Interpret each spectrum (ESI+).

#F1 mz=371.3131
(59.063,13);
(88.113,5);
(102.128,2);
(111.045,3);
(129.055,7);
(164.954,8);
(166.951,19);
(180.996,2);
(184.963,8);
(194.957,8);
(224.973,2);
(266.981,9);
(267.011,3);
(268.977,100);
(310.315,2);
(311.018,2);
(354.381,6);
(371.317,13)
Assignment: Best ion formula, uncertain: C22H43O4+. This spectrum alone may not be enough to confirm it. Much of the strong signal is not assigned to this ion. Observed at 1059 s.

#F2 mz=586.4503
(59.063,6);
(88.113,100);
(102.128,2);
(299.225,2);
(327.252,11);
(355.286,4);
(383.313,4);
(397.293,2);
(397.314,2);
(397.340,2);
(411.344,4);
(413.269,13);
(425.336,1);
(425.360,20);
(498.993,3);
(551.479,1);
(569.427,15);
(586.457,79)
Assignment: Mass differences fit NH3 to 569.427. By mass alone: 88.113 C5H14N+. Candidate ion formulas, none certain: C33H64NO5S+ (score 0.08, explains 88%). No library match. Observed at 1044 s.

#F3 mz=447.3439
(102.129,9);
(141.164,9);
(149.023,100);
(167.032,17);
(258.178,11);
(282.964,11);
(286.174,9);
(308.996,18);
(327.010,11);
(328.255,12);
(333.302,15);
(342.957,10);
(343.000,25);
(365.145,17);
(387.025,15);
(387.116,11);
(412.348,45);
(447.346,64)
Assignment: By mass alone: 141.164 C10H21+. Formula: undetermined. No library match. Observed at 1032 s.

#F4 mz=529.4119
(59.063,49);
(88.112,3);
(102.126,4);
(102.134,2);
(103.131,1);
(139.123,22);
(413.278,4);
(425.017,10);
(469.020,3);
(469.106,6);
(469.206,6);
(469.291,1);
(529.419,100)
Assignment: By mass alone: 139.123 C8H15N2+, 88.112 C5H14N+. Formula: undetermined. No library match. Observed at 983 s.

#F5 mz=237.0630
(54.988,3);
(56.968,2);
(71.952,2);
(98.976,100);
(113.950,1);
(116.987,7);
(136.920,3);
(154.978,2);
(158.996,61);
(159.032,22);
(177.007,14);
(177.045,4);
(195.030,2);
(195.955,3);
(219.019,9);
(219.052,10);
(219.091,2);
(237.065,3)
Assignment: Mass differences fit H2O to 219.052. Candidate ion formulas, none certain: C8H14ClN2O4+ (score 0.09, explains 64%). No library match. Observed at 1092 s.

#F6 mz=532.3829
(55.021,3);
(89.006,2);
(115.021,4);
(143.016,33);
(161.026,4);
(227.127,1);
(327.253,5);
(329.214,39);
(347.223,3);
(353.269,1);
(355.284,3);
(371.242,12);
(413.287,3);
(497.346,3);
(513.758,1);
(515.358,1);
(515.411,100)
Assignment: Best ion formula, uncertain: C28H54NO8+. Much of the strong signal is not assigned to this ion. Observed at 937 s.

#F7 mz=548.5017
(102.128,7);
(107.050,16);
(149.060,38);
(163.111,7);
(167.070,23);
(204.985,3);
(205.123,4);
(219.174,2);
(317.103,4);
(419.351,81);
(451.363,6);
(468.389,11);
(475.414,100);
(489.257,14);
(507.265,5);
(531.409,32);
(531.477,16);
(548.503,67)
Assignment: Likely Irganox 1076, CCCCCCCCCCCCCCCCCCOC(=O)CCc1cc(C(C)(C)C)c(O)c(C(C)(C)C)c1 or a close isomer (C35H62O3, [M+NH4]+). Likely class: Fatty Acyls. (p = 0.85). Observed at 869 s.
Candidates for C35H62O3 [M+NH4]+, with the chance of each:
Irganox 1076, CCCCCCCCCCCCCCCCCCOC(=O)CCc1cc(C(C)(C)C)c(O)c(C(C)(C)C)c1: 0.38
octadecyl 3-(2,3-ditert-butyl-4-hydroxyphenyl)propanoate, CCCCCCCCCCCCCCCCCCOC(=O)CCc1ccc(O)c(C(C)(C)C)c1C(C)(C)C: 0.03
none of these: 0.59
Annotated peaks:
m/z 107.050 C7H7O+
m/z 149.060 C9H9O2+
m/z 163.111 C11H15O+
m/z 167.070 C9H11O3+
m/z 419.351 C27H47O3+ (C8H19N lost)
m/z 475.414 C31H55O3+ (C4H11N lost)
m/z 531.477 C35H63O3+ (NH3 lost)
m/z 548.503 C35H66NO3+ (precursor)

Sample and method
Source: Homo sapiens
Sample metadata: clinical group: retinal detachment; material: vitreous body; method: positive mode
Study: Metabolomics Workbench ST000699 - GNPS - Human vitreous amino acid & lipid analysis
